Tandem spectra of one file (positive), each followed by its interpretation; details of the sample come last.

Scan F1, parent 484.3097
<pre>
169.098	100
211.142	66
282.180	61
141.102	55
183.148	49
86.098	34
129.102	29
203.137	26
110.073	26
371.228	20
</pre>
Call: Likely formula C23H41N5O6 ([M+H]+, ion C23H42N5O6+). Likely class: Polypeptides. A better scan would help confirm this. (p = 0.86). RT = 3.4 min.
Annotated peaks: 129.102 C6H13N2O+ | 141.102 C7H13N2O+ | 211.142 C9H17N5O+• | 282.180 C14H24N3O3+ | 371.228 C17H31N4O5+

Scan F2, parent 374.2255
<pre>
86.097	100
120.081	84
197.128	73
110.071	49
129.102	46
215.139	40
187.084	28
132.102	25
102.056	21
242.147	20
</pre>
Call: Ion formula probably C17H32N3O6+. (p = 0.65). RT = 3.4 min.
Annotated peaks: 110.071 C5H8N3+ | 120.081 C8H10N+ | 129.102 C6H13N2O+ | 132.102 C6H14NO2+ | 197.128 C10H17N2O2+ | 215.139 C10H19N2O3+

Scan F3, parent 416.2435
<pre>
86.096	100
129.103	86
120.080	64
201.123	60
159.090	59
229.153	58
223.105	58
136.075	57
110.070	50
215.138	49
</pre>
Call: Small ions: 120.080 C8H10N+, 86.096 C5H12N+. Possible markers: 120.080 (phenylalanine immonium), 86.096 (leucine or isoleucine immonium). RT = 3.4 min

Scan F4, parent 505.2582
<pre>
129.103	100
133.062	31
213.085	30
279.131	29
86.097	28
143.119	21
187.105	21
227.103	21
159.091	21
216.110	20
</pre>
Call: Small ions: 159.091 C10H11N2+, 129.103 C6H13N2O+. Possible markers: 159.091 (tryptophan immonium). RT = 3.4 min

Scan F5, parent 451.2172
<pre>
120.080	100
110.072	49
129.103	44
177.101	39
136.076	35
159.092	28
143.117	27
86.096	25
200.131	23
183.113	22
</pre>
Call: Ion formula probably C21H31N4O7+. A better scan would help confirm this. (p = 0.71). RT = 3.4 min.
Annotated peaks: 86.096 C5H12N+ | 110.072 C5H8N3+ | 120.080 C8H10N+ | 129.103 C6H13N2O+ | 136.076 C8H10NO+ | 143.117 C7H15N2O+ | 159.092 C10H11N2+ | 177.101 C10H13N2O+ | 183.113 C9H15N2O2+ | 200.131 C13H16N2+•

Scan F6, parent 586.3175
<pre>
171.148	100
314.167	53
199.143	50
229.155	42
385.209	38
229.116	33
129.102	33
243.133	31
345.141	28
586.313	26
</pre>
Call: Small ions: 129.102 C6H13N2O+. RT = 3.5 min

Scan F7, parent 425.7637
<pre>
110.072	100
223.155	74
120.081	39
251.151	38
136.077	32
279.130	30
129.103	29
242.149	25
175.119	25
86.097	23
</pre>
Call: Small ions: 129.103 C6H13N2O+, 120.081 C8H10N+, 86.097 C5H12N+. Possible markers: 120.081 (phenylalanine immonium), 86.097 (leucine or isoleucine immonium). RT = 3.5 min

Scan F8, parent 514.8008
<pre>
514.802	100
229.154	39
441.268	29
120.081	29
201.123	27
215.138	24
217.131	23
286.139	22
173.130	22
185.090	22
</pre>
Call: Small ions: 120.081 C8H10N+. Possible markers: 120.081 (phenylalanine immonium). RT = 3.5 min

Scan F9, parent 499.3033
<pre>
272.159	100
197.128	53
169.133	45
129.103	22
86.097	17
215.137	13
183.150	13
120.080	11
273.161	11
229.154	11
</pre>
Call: Small ions: 129.103 C6H13N2O+, 120.080 C8H10N+, 86.097 C5H12N+. Possible markers: 86.097 (leucine or isoleucine immonium). RT = 3.5 min

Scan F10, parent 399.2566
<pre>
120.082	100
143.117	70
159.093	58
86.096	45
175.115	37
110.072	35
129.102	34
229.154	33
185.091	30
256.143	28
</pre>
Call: Likely formula C19H34N4O5 ([M+H]+, ion C19H35N4O5+). A better scan would help confirm this. (p = 0.72). RT = 3.5 min.
Ranked candidates for C19H34N4O5 [M+H]+: CCC(C)C(NC(=O)C1CCCN1C(=O)C(NC(=O)C(C)N)C(C)C)C(=O)O, p=0.12 | none of these, p=0.88
Annotated peaks: 86.096 C5H12N+ | 110.072 C5H8N3+ | 129.102 C6H13N2O+ | 143.117 C7H15N2O+ | 185.091 C8H13N2O3+ | 229.154 C11H21N2O3+

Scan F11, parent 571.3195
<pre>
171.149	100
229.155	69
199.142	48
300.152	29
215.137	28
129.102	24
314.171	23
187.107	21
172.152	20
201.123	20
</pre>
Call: Small ions: 129.102 C6H13N2O+. RT = 3.6 min

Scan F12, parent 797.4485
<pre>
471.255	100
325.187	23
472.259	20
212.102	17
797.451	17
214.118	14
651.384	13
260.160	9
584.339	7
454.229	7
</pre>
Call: Likely formula C35H60N10O11 ([M+H]+, ion C35H61N10O11+). (p = 0.70). RT = 3.6 min.
Annotated peaks: 212.102 C9H14N3O3+ | 214.118 C9H16N3O3+ | 797.451 C35H61N10O11+ precursor

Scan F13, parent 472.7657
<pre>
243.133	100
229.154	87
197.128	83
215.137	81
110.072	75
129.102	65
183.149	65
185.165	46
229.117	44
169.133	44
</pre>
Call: Unassigned. RT = 3.6 min

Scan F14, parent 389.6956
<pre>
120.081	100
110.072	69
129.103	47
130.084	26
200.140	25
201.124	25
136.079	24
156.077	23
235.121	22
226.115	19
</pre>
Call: Small ions: 129.103 C6H13N2O+, 120.081 C8H10N+. Possible markers: 120.081 (phenylalanine immonium). RT = 3.6 min

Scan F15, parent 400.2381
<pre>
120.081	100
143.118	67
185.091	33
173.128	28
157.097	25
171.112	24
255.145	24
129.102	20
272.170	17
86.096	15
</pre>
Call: Small ions: 143.118 C7H15N2O+, 120.081 C8H10N+, 86.096 C5H12N+. Possible markers: 120.081 (phenylalanine immonium), 86.096 (leucine or isoleucine immonium). RT = 3.6 min

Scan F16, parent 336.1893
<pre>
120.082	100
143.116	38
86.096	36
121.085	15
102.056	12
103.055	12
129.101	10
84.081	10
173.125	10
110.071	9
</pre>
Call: Ion formula probably C17H26N3O4+. RT = 3.6 min

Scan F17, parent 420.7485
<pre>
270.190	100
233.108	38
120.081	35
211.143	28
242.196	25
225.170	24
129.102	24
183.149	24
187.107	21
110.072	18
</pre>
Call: Small ions: 129.102 C6H13N2O+, 120.081 C8H10N+. Possible markers: 120.081 (phenylalanine immonium). RT = 3.6 min

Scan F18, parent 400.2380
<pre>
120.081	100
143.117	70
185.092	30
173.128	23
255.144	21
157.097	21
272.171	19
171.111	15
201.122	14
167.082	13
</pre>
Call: Small ions: 120.081 C8H10N+. Possible markers: 120.081 (phenylalanine immonium). RT = 3.7 min

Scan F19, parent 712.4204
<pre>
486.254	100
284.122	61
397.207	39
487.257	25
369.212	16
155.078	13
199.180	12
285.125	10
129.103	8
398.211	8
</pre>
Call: Likely formula C33H57N7O10 ([M+H]+, ion C33H58N7O10+). (p = 0.90). RT = 3.7 min.
Annotated peaks: 129.103 C6H13N2O+ | 199.180 C11H23N2O+ | 486.254 C21H36N5O8+

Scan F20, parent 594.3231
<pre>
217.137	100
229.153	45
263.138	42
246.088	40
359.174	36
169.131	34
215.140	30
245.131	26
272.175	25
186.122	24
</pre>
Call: Not annotated. RT = 3.7 min

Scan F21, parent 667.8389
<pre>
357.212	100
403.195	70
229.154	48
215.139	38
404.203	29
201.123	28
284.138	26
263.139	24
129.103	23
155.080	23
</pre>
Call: Small ions: 129.103 C6H13N2O+. RT = 3.8 min

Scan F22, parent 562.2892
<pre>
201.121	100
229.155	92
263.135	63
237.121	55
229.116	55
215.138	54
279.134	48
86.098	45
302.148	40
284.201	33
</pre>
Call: No annotation. RT = 3.8 min

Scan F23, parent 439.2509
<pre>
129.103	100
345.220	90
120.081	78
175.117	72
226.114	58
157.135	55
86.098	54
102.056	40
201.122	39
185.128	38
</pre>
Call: Small ions: 129.103 C6H13N2O+, 120.081 C8H10N+. Possible markers: 120.081 (phenylalanine immonium). RT = 3.8 min

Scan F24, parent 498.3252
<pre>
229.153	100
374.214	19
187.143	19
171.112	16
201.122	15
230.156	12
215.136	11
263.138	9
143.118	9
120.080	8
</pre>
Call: Likely formula C24H43N5O6 ([M+H]+, ion C24H44N5O6+). (p = 0.87). RT = 3.8 min.
Annotated peaks: 120.080 C8H10N+ | 143.118 C7H15N2O+ | 171.112 C8H15N2O2+ | 187.143 C9H19N2O2+ | 201.122 C9H17N2O3+ | 229.153 C11H21N2O3+ | 263.138 C14H19N2O3+ | 374.214 C16H30N4O6+•

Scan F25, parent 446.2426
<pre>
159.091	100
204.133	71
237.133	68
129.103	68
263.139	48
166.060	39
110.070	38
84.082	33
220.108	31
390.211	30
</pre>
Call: Small ions: 159.091 C10H11N2+, 110.070 C5H8N3+. Possible markers: 159.091 (tryptophan immonium), 110.070 (histidine immonium). RT = 3.9 min

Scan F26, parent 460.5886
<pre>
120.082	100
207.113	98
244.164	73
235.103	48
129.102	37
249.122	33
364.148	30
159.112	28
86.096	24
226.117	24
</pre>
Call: Small ions: 86.096 C5H12N+. Possible markers: 86.096 (leucine or isoleucine immonium). RT = 4.0 min

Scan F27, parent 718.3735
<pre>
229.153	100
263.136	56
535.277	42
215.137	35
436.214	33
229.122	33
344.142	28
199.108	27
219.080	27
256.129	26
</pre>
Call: Unassigned. RT = 4.1 min

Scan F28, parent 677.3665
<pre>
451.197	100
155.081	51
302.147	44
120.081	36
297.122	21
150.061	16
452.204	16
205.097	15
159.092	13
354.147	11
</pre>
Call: Likely formula C33H52N6O7S ([M+H]+, ion C33H53N6O7S+). Likely class: Polypeptides. (p = 0.88). RT = 4.2 min.
Annotated peaks: 120.081 C8H10N+ | 155.081 C7H11N2O2+ | 159.092 C10H11N2+ | 205.097 C11H13N2O2+ | 452.204 C26H30NO6+

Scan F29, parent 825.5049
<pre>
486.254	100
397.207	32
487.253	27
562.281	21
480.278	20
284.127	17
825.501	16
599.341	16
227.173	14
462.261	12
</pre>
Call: Ion formula probably C39H69N8O11+. A better scan would help confirm this. (p = 0.75). RT = 4.2 min.
Annotated peaks: 227.173 C8H19N8+ | 284.127 C17H18NO3+ | 462.261 C24H36N3O6+ | 486.254 C21H36N5O8+ | 562.281 C22H40N7O10+ | 825.501 C39H69N8O11+ precursor

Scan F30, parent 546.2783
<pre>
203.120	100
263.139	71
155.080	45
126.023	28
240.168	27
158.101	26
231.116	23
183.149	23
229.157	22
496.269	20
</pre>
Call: Unknown. RT = 4.2 min

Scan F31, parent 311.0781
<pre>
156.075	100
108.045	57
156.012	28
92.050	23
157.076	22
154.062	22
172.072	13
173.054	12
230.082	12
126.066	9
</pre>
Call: Likely Sulfadimethoxine, COc1cc(NS(=O)(=O)c2ccc(N)cc2)nc(OC)n1 (C12H14N4O4S, [M+H]+). RT = 4.3 min

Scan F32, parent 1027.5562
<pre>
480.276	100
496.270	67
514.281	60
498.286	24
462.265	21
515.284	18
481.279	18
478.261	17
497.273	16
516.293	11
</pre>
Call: Ion formula probably C52H87N2O14S2+. This ion alone may not settle the call. (p = 0.73). RT = 4.4 min

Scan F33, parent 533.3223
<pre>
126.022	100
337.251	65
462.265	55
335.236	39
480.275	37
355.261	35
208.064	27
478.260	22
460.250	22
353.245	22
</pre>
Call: [M+NH4]+ of C26H45NO7S; best candidate, uncertain: taurohyocholic acid, CC(CCC(=O)NCCS(=O)(=O)O)C1CCC2C3C(O)C(O)C4CC(O)CCC4(C)C3CCC12C. Likely class: Steroids and steroid derivatives. (p = 0.66). RT = 4.4 min.
Ranked candidates for C26H45NO7S [M+NH4]+: taurohyocholic acid, CC(CCC(=O)NCCS(=O)(=O)O)C1CCC2C3C(O)C(O)C4CC(O)CCC4(C)C3CCC12C, p=0.66 | CC(CCC(=O)NCCS(=O)(=O)O)C1CCC2C3(O)CCC4CC(O)CCC4(C)C3CC(O)C12C, p=0.05 | none of these, p=0.29
Annotated peaks: 126.022 C2H8NO3S+ | 208.064 C7H14NO4S+ | 355.261 C24H35O2+ | 460.250 C23H40O7S+• | 462.265 C26H40NO4S+ (loss of H9NO3) | 480.275 C26H42NO5S+ (loss of 2 H2O + NH3)

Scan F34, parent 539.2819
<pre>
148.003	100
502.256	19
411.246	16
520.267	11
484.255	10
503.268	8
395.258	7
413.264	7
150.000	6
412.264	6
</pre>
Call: Likely Taurocholic acid, CC(CCC(=O)NCCS(=O)(=O)O)C1CCC2C3C(O)CC4CC(O)CCC4(C)C3CC(O)C12C or a close isomer (C26H45NO7S, [M+Na]+). The selected precursor is its M+1 isotope peak. (p = 0.77). RT = 4.4 min

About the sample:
Sample origin: Mus musculus
Mass spectrometer: maXis 4G
Run details: treatment: vehicle; extract: methanol-water (7:3); material: duodenum
Study: Bile acids gavage experiment
Repository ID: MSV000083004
